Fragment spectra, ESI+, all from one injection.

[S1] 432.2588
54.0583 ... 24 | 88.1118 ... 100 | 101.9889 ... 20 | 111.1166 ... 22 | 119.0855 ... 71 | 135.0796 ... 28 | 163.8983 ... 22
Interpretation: By mass alone: 119.0855 C9H11+, 111.1166 C8H15+, 88.1118 C5H14N+. Tentative formulas, best first: C21H38NO8+, score 0.45. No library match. The spectrum may be mixed. Retention time: 162 s. Energy setting: 30.

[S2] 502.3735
88.1118 ... 100 | 89.0590 ... 65 | 133.0857 ... 60 | 288.1463 ... 39 | 298.2010 ... 56 C16H28NO4+ | 333.1540 ... 41 | 388.7537 ... 31 | 490.4645 ... 34
Interpretation: Ion formula C27H52NO7+; adduct and structure open. A better scan would help confirm this. Confidence 0.97. Retention time: 162 s. Energy setting: 30.

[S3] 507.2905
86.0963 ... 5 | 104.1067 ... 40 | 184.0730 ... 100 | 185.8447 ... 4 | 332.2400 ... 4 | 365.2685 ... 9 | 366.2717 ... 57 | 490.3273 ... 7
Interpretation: Neutral losses: C2H8NO4P to 366.2717. By mass alone: 104.1067 C5H14NO+, 86.0963 C5H12N+. Often a marker: 104.1067 (choline); isomers are possible. Formula: undetermined. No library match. Retention time: 162 s. Energy setting: 30.

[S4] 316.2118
71.1260 ... 40 | 102.0914 ... 40 C5H12NO+ | 111.0439 ... 78 C6H7O2+ | 178.6155 ... 34 | 316.2121 ... 100 C16H30NO5+ (precursor)
Interpretation: Ion formula C16H30NO5+; adduct and structure open. A better scan would help confirm this. Confidence 0.95. The spectrum may be mixed. Retention time: 163 s. Energy setting: 30.

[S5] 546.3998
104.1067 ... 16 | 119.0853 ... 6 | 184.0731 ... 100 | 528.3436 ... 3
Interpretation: By mass alone: 119.0853 C9H11+, 104.1067 C5H14NO+. Often a marker: 104.1067 (choline); isomers are possible. Formula: undetermined. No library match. The spectrum may be mixed. Retention time: 163 s. Energy setting: 30.

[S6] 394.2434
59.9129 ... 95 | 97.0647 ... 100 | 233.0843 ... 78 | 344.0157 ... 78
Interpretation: Best ion formula, uncertain: C18H36NO8+. This ion alone may not settle the call. Much of the strong signal is not assigned to this ion. The spectrum may be mixed. Retention time: 163 s. Energy setting: 30.

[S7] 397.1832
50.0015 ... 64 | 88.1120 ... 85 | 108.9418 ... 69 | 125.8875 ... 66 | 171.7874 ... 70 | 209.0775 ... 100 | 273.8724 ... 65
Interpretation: Best ion formula, uncertain: C18H30NaO8+. This ion alone may not settle the call. Much of the strong signal is not assigned to this ion. The spectrum may be mixed. Retention time: 163 s. Energy setting: 30.

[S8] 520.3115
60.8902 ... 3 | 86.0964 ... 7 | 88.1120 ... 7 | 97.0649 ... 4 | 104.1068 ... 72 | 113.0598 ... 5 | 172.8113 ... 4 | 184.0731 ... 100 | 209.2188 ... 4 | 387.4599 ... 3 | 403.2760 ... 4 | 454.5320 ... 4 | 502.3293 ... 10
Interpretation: By mass alone: 113.0598 C6H9O2+, 104.1068 C5H14NO+, 88.1120 C5H14N+, 86.0964 C5H12N+. Often a marker: 104.1068 (choline); isomers are possible. Formula: undetermined. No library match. The spectrum may be mixed. Retention time: 163 s. Energy setting: 30.

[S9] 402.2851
56.6580 ... 38 | 88.1119 ... 100 C5H14N+ | 99.0440 ... 41 C5H7O2+ | 102.1275 ... 65 C6H16N+ | 118.6202 ... 50 | 190.4873 ... 39
Interpretation: Best ion formula, uncertain: C21H40NO6+. Confidence 0.70. The spectrum may be mixed. Retention time: 164 s. Energy setting: 30.

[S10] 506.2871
81.0698 ... 3 | 95.0856 ... 5 C7H11+ | 109.1008 ... 4 | 365.2680 ... 100 C22H37O4+ | 366.2726 ... 6
Interpretation: Best ion formula, uncertain: C24H45NO8P+. Confidence 0.65. Retention time: 164 s. Energy setting: 30.

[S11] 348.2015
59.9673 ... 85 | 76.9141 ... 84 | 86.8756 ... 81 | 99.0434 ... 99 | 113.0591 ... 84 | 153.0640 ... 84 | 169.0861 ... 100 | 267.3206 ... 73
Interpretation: Best ion formula, uncertain: C16H30NO7+. This ion alone may not settle the call. The spectrum may be mixed. Retention time: 165 s. Energy setting: 30.

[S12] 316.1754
68.0746 ... 49 | 102.0910 ... 100 C5H12NO+ | 111.0442 ... 98 C6H7O2+ | 221.7561 ... 57
Interpretation: Best ion formula, uncertain: C15H26NO6+. Confidence 0.68. The spectrum may be mixed. Retention time: 165 s. Energy setting: 30.

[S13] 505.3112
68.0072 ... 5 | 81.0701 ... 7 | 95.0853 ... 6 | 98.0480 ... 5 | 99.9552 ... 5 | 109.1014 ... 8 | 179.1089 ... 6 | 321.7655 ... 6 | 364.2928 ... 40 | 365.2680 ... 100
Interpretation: Best ion formula, uncertain: C25H47NO7P+. Likely class: Glycerophospholipids. The selected precursor is its M+1 isotope peak. Confidence 0.73. Retention time: 165 s. Energy setting: 30.

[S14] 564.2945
88.1119 ... 8 | 119.0853 ... 100 C9H11+ | 129.0540 ... 8 C6H9O3+ | 133.0648 ... 17 C9H9O+ | 279.1236 ... 8 | 405.9091 ... 6
Interpretation: Best ion formula, uncertain: C33H42NO7+. Confidence 0.60. Retention time: 165 s. Energy setting: 30.

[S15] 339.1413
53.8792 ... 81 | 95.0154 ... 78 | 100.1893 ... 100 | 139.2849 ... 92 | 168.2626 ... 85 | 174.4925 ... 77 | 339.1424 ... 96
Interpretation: Ion formula C15H24NaO7+; adduct and structure open. This ion alone may not settle the call. Much of the strong signal is not assigned to this ion. The spectrum may be mixed. Retention time: 165 s. Energy setting: 30.

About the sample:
Source: Caenorhabditis elegans
MS platform: Thermo Orbitrap ID-X Tribrid
Time: day 1 adult
Genotype: wild type
Medium: NGM plates with OP50, 51 mM NaCl
Material: whole worms (day 1 adults)
Method: positive mode lipidomics, C18
Sample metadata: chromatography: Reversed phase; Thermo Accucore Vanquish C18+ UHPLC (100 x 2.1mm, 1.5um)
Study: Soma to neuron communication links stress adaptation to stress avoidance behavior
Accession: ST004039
